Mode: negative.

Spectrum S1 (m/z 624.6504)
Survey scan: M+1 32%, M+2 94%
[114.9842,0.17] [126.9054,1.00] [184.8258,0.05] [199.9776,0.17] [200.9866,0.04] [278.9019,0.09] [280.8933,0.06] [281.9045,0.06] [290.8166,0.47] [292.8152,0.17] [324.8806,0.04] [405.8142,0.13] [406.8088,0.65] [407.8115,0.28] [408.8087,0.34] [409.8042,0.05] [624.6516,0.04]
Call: Reads as inorganic or metal-containing ion. (p = 0.80). Retention 348 s.

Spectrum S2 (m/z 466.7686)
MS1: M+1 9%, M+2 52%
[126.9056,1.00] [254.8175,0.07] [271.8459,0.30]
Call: Reads as inorganic or metal-containing ion. (p = 0.80). Retention 34 s.

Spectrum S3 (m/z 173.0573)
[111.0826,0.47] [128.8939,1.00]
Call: Composition C6H9N2O4-; not identified further. This scan alone may not settle the call. Much of the strong signal is not assigned to this ion. Retention 27 s.

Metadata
Species: Asparagopsis taxiformis
Acquired on: Bruker timsTOF
Sample metadata: time: Spring; sampling year: 2023; material: gametophyte thalli; site: Bat galim; fractiontype: B'; month: 4
Project: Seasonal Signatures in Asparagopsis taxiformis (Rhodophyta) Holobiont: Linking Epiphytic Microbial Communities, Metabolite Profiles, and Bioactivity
